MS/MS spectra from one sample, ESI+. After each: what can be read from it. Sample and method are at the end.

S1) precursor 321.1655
- Dominant: 321.1659 [C13H25N2O7+ precursor], 202.0777, 235.1077 [C12H15N2O3+ (loss of CH10O4)], 253.1182 [C12H17N2O4+ (loss of CH8O3)], 193.0972 [C10H13N2O2+], 194.0812 [C10H12NO3+]
- Major: 303.1549 [C13H23N2O6+ (loss of H2O)], 289.1395 [C12H21N2O6+ (loss of CH4O)], 203.0807, 135.0440 [C8H7O2+], 152.0706 [C8H10NO2+], 134.0600 [C8H8NO+], 177.0659, 125.0708 [C6H9N2O+]
- Minor: 128.0706 [C6H10NO2+], 167.0815 [C8H11N2O2+], 304.1392 [C13H22NO7+ (loss of NH3)], 84.0444 [C4H6NO+], 275.1024, 161.0709 [C9H9N2O+], 271.1289 [C12H19N2O5+ (loss of CH6O2)], 195.0652 [C10H11O4+], 303.0971, 176.0706 [C10H10NO2+], 60.0444 [C2H6NO+], 168.0656 [C8H10NO3+], 110.0600 [C6H8NO+], 83.0491 [C5H7O+]
What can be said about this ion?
Ion C13H25N2O7+, likely [M+H]+ of C13H24N2O7; structure open. Retention 1.4 min.

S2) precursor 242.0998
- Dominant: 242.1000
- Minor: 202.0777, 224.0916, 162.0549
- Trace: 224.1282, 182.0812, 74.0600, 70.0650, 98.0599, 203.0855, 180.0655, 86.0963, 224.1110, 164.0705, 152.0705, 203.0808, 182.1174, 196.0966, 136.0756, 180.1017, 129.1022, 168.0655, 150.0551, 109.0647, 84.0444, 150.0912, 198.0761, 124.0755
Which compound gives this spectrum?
The ion is C9H17NNaO5+. This ion alone may not settle the call. Retention 1.4 min.

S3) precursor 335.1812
- Dominant: 335.1812 [C14H27N2O7+ precursor]
- Major: 202.0777
- Minor: 58.0652 [C3H8N+], 303.1551 [C13H23N2O6+ (loss of CH4O)], 317.1708 [C14H25N2O6+ (loss of H2O)], 233.1493 [C10H21N2O4+]
- Trace: 194.0810, 111.0440 [C6H7O2+], 235.0490, 203.0862, 110.0599 [C6H8NO+], 123.0804, 115.0389 [C5H7O3+], 84.0443 [C4H6NO+], 59.0492 [C3H7O+], 88.0757 [C4H10NO+], 317.1125, 152.0706 [C8H10NO2+], 226.1077 [C11H16NO4+], 166.0862 [C9H12NO2+], 203.0809, 160.0968 [C7H14NO3+], 83.0491 [C5H7O+], 98.0600 [C5H8NO+], 82.0651 [C5H8N+], 60.0444 [C2H6NO+], 130.0862 [C6H12NO2+], 285.1443 [C13H21N2O5+ (loss of CH6O2)]
Identity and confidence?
The ion is C14H27N2O7+. This ion alone may not settle the call. Retention 1.4 min.

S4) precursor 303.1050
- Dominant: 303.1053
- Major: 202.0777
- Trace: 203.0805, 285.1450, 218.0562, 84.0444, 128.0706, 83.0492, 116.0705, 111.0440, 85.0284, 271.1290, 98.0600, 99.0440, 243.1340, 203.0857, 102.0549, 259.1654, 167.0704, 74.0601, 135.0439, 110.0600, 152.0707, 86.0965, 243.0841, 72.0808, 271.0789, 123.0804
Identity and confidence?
Candidate ion formulas, none certain: C17H19O3S+ (45% of fragment height). Fragments with one fitting formula: 167.0704 C9H11O3+, 152.0707 C8H10NO2+, 128.0706 C6H10NO2+, 116.0705 C5H10NO2+, 111.0440 C6H7O2+, 110.0600 C6H8NO+, 102.0549 C4H8NO2+, 99.0440 C5H7O2+, 98.0600 C5H8NO+, 86.0965 C5H12N+, 85.0284 C4H5O2+, 84.0444 C4H6NO+, 83.0492 C5H7O+, 74.0601 C3H8NO+, 72.0808 C4H10N+. Retention 1.5 min.

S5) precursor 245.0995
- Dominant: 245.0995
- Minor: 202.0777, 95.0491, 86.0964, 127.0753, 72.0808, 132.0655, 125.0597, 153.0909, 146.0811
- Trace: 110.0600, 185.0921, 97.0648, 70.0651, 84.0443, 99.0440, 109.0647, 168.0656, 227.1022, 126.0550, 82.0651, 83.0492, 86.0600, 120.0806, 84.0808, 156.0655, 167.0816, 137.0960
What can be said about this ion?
Fragments with one fitting formula: 168.0656 C8H10NO3+, 167.0816 C8H11N2O2+, 126.0550 C6H8NO2+, 120.0806 C8H10N+, 110.0600 C6H8NO+, 109.0647 C7H9O+, 95.0491 C6H7O+, 86.0964 C5H12N+, 86.0600 C4H8NO+, 84.0808 C5H10N+, 84.0443 C4H6NO+, 83.0492 C5H7O+, 82.0651 C5H8N+, 72.0808 C4H10N+, 70.0651 C4H8N+. Retention 1.5 min.

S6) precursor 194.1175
- Dominant: 194.1176 [C11H16NO2+ precursor]
- Minor: 170.9731, 151.0754 [C9H11O2+ (loss of C2H5N)]
- Trace: 142.9782, 165.0911 [C10H13O2+ (loss of CH3N)], 176.1071 [C11H14NO+ (loss of H2O)], 179.0941 [C10H13NO2+•], 176.0707, 148.0759 [C9H10NO+ (loss of C2H6O)], 121.0886, 72.0808 [C4H10N+], 138.0663, 166.0863 [C9H12NO2+ (loss of C2H4)], 152.0707 [C8H10NO2+ (loss of C3H6)], 134.0602 [C8H8NO+ (loss of C3H8O)], 162.0914 [C10H12NO+ (loss of CH4O)], 176.1151, 134.0965 [C9H12N+ (loss of C2H4O2)], 162.0551, 135.0806 [C9H11O+ (loss of C2H5NO)], 95.0491 [C6H7O+ (loss of C5H9NO)], 163.0754 [C10H11O2+ (loss of CH5N)], 56.9649, 124.0757 [C7H10NO+ (loss of C4H6O)], 153.0659, 188.9247, 84.0444 [C4H6NO+], 137.0598 [C8H9O2+ (loss of C3H7N)]
Annotation?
The ion is C11H16NO2+. Retention 1.5 min.

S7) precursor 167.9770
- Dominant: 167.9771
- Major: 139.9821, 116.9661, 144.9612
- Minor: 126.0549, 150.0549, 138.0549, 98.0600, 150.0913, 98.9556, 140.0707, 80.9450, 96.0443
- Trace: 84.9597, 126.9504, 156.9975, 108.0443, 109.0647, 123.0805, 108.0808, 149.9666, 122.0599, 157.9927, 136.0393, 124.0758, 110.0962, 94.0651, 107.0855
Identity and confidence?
Mass differences fit CO to 139.9821. Retention 1.6 min.

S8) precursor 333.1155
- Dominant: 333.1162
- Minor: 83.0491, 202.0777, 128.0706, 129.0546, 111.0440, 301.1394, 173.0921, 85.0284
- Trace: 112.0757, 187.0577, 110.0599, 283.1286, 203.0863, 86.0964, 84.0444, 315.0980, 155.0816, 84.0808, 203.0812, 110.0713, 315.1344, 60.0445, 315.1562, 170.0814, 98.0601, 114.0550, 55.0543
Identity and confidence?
Mass differences fit C6H10O4 to 187.0577. Fragments with one fitting formula: 173.0921 C7H13N2O3+, 170.0814 C8H12NO3+, 155.0816 C7H11N2O2+, 129.0546 C6H9O3+, 128.0706 C6H10NO2+, 114.0550 C5H8NO2+, 112.0757 C6H10NO+, 111.0440 C6H7O2+, 110.0713 C5H8N3+, 110.0599 C6H8NO+, 98.0601 C5H8NO+, 86.0964 C5H12N+, 85.0284 C4H5O2+, 84.0808 C5H10N+, 84.0444 C4H6NO+, 83.0491 C5H7O+, 60.0445 C2H6NO+, 55.0543 C4H7+. Retention 1.6 min.

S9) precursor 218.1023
- Dominant: 194.9435, 138.0549 [C7H8NO2+ (loss of C2H8O3)], 126.0549 [C6H8NO2+ (loss of C3H8O3)]
- Major: 84.0444 [C4H6NO+], 202.0777, 218.1027 [C9H16NO5+ precursor], 168.0655 [C8H10NO3+ (loss of CH6O2)], 158.0600
- Minor: 144.0655 [C6H10NO3+ (loss of C3H6O2)], 98.0600 [C5H8NO+], 111.0440 [C6H7O2+], 156.0655 [C7H10NO3+ (loss of C2H6O2)], 140.0706 [C7H10NO2+ (loss of C2H6O3)], 114.0549 [C5H8NO2+], 158.0812 [C7H12NO3+ (loss of C2H4O2)], 200.0918 [C9H14NO4+ (loss of H2O)], 176.9330, 99.0440 [C5H7O2+], 96.0444 [C5H6NO+], 85.0284 [C4H5O2+], 100.0757 [C5H10NO+], 186.0762 [C8H12NO4+ (loss of CH4O)], 159.0683, 182.0811 [C9H12NO3+ (loss of 2 H2O)], 83.0491 [C5H7O+], 141.0547 [C7H9O3+ (loss of C2H7NO2)], 60.0444 [C2H6NO+], 72.0444 [C3H6NO+]
Best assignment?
The ion is C9H16NO5+. Retention 1.6 min.

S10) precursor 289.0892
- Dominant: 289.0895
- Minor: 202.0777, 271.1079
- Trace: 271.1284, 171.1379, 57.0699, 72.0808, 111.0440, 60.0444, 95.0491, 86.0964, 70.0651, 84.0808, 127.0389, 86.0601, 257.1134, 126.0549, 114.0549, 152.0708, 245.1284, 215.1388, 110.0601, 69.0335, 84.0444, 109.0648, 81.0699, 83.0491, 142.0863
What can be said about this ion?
Fragments with one fitting formula: 152.0708 C8H10NO2+, 142.0863 C7H12NO2+, 127.0389 C6H7O3+, 126.0549 C6H8NO2+, 114.0549 C5H8NO2+, 111.0440 C6H7O2+, 110.0601 C6H8NO+, 109.0648 C7H9O+, 95.0491 C6H7O+, 86.0964 C5H12N+, 86.0601 C4H8NO+, 84.0808 C5H10N+, 84.0444 C4H6NO+, 83.0491 C5H7O+, 81.0699 C6H9+, 72.0808 C4H10N+, 70.0651 C4H8N+, 69.0335 C4H5O+, 60.0444 C2H6NO+, 57.0699 C4H9+. Retention 1.6 min.

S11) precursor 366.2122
- Dominant: 366.2123 [C16H32NO8+ precursor]
- Major: 202.0777, 88.0757 [C4H10NO+], 112.0757 [C6H10NO+], 174.1124 [C8H16NO3+], 188.1281 [C9H18NO3+], 132.1019 [C6H14NO2+]
- Minor: 98.0600 [C5H8NO+], 83.0492 [C5H7O+], 85.0284 [C4H5O2+], 113.0597 [C6H9O2+], 111.0440 [C6H7O2+], 99.0440 [C5H7O2+], 85.0648 [C5H9O+], 349.1024, 129.0546 [C6H9O3+], 102.0549 [C4H8NO2+], 348.1191, 156.1019 [C8H14NO2+], 101.0597 [C5H9O2+], 84.0443 [C4H6NO+], 170.0813 [C8H12NO3+], 60.0808 [C3H10N+], 348.1074, 126.0549 [C6H8NO2+], 96.0808 [C6H10N+], 71.0492 [C4H7O+], 75.0441 [C3H7O2+]
Identity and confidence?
Ion C16H32NO8+, likely [M+H]+ of C16H31NO8; structure open. Retention 1.6 min.

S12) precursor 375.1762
- Dominant: 375.1763 [C16H27N2O8+ precursor]
- Minor: 202.0777, 331.1500 [C14H23N2O7+ (loss of C2H4O)], 316.1267 [C13H20N2O7+•]
- Trace: 360.1528 [C15H24N2O8+•], 84.0444 [C4H6NO+], 342.1423 [C15H22N2O7+•], 310.1161 [C14H18N2O6+•], 244.1052 [C10H16N2O5+•], 256.1052 [C11H16N2O5+•], 126.0548 [C6H8NO2+], 315.1187 [C13H19N2O7+ (loss of C3H8O)], 287.1239 [C12H19N2O6+ (loss of C4H8O2)], 257.1132 [C11H17N2O5+], 128.0706 [C6H10NO2+], 311.1241 [C14H19N2O6+ (loss of C2H8O2)], 184.0842 [C8H12N2O3+•], 224.9657, 83.0491 [C5H7O+], 110.0600 [C6H8NO+], 70.0651 [C4H8N+], 270.1209, 285.1084 [C12H17N2O6+ (loss of C4H10O2)], 203.0810, 283.1291 [C13H19N2O5+ (loss of C3H8O3)], 86.0965 [C5H12N+], 140.0705 [C7H10NO2+], 98.9841
Which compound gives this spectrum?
Ion C16H27N2O8+, likely [M+H]+ of C16H26N2O8; structure open. This scan alone may not settle the call. Retention 1.6 min.

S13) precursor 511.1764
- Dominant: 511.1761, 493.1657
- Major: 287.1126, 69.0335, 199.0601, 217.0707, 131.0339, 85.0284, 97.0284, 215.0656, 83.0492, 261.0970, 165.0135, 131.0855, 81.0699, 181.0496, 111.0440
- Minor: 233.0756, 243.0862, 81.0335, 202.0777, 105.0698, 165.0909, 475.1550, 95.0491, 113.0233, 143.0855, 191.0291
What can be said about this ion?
Mass differences fit H2O to 493.1657, 2 H2O to 475.1550. Fragments with one fitting formula: 165.0909 C10H13O2+, 143.0855 C11H11+, 131.0855 C10H11+, 131.0339 C5H7O4+, 113.0233 C5H5O3+, 111.0440 C6H7O2+, 105.0698 C8H9+, 97.0284 C5H5O2+, 95.0491 C6H7O+, 85.0284 C4H5O2+, 83.0492 C5H7O+, 81.0699 C6H9+, 81.0335 C5H5O+, 69.0335 C4H5O+. Retention 1.7 min.

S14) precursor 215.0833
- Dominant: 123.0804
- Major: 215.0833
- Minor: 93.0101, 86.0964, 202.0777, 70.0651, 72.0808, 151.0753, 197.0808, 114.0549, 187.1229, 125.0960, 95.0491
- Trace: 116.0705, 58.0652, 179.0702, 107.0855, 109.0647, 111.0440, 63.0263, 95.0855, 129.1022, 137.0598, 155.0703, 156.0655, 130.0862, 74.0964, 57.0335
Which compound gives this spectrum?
Fragments with one fitting formula: 151.0753 C9H11O2+, 125.0960 C8H13O+, 114.0549 C5H8NO2+, 95.0491 C6H7O+, 86.0964 C5H12N+, 72.0808 C4H10N+, 70.0651 C4H8N+. Retention 1.7 min.

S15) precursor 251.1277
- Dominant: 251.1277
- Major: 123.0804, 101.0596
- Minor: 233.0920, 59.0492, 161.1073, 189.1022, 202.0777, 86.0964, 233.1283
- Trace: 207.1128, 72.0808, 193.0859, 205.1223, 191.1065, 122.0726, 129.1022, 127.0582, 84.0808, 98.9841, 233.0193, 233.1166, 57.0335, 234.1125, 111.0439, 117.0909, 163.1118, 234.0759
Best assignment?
Fragments with one fitting formula: 163.1118 C11H15O+, 161.1073 C10H13N2+, 129.1022 C6H13N2O+, 117.0909 C6H13O2+, 111.0439 C6H7O2+, 101.0596 C5H9O2+, 86.0964 C5H12N+, 84.0808 C5H10N+, 72.0808 C4H10N+, 59.0492 C3H7O+, 57.0335 C3H5O+. Retention 1.7 min.

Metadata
Source given for the study: environmental samples
Study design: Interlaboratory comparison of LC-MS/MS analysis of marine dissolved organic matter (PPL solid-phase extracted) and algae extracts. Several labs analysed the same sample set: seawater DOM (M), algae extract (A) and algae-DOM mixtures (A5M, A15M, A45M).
Method: laboratory 19
Material: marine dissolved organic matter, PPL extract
Extract: PPL solid-phase extraction
Data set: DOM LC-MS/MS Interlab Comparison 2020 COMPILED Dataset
Keywords: Dissolved Organic Matter, interlab comparison
